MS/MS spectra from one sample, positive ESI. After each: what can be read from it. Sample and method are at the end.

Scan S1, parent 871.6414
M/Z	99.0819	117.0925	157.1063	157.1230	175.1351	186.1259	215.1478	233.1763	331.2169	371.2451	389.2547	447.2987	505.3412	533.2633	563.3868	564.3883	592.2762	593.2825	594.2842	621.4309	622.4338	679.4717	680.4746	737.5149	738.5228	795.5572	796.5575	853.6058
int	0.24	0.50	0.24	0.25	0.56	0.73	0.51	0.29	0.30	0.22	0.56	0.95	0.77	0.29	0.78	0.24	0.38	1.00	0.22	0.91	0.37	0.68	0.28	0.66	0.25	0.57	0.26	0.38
Small ions: 117.0925 C6H13O2+, 99.0819 C6H11O+. No confident formula. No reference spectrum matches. Observed at 616 s.

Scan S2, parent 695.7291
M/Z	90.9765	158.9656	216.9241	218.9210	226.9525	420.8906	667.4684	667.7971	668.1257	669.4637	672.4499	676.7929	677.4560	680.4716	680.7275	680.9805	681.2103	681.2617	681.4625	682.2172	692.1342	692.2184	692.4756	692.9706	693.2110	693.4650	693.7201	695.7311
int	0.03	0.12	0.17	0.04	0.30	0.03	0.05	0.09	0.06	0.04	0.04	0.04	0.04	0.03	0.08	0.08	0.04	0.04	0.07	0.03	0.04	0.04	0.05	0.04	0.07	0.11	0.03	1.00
Reads as inorganic or metal-containing ion. A better scan would help confirm this. Observed at 686 s.

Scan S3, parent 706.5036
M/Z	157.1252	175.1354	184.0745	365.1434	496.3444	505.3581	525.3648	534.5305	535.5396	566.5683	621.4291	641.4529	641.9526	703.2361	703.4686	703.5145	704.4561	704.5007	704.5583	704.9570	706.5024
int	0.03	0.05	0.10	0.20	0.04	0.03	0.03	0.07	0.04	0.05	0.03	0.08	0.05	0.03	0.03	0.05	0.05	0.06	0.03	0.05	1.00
Tentative formulas, best first: C37H73NO9P+ (58% of fragment height). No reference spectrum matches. Observed at 517 s.

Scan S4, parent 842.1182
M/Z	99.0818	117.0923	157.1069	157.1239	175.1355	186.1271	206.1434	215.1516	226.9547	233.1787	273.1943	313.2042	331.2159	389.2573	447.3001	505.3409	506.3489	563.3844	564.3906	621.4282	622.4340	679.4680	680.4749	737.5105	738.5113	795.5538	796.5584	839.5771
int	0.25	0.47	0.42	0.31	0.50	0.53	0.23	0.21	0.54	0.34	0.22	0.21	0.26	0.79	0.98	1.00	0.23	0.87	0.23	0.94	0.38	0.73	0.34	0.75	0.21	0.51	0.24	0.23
Small ions: 117.0923 C6H13O2+, 99.0818 C6H11O+. No confident formula. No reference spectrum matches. Observed at 601 s.

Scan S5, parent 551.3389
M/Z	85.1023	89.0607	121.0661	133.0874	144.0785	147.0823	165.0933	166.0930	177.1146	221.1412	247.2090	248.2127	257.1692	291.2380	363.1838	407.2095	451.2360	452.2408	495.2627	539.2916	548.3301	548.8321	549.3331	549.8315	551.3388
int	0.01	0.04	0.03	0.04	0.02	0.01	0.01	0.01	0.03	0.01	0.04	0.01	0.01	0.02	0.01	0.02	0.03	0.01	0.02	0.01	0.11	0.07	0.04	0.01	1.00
Small ions: 89.0607 C4H9O2+, 85.1023 C6H13+. Possible markers: 89.0607 (polyethylene glycol unit). No confident formula. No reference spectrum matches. Observed at 420 s.

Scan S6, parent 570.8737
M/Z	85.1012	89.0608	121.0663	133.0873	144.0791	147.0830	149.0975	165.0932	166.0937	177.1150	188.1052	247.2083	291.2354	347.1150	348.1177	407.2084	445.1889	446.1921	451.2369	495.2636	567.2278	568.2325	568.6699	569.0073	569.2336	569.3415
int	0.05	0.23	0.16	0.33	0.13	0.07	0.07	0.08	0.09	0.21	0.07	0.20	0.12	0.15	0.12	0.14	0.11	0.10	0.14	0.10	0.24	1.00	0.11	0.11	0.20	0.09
Small ions: 89.0608 C4H9O2+, 85.1012 C6H13+. Possible markers: 89.0608 (polyethylene glycol unit). No confident formula. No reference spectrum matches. Observed at 421 s.

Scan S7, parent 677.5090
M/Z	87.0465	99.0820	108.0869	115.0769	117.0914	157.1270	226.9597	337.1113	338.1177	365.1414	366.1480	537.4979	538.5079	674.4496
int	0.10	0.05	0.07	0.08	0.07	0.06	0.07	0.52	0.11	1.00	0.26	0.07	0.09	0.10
Small ions: 115.0769 C6H11O2+, 99.0820 C6H11O+. No confident formula. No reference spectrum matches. Observed at 542 s.

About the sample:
Sample origin: Homo sapiens
Mass spectrometer: impact
Study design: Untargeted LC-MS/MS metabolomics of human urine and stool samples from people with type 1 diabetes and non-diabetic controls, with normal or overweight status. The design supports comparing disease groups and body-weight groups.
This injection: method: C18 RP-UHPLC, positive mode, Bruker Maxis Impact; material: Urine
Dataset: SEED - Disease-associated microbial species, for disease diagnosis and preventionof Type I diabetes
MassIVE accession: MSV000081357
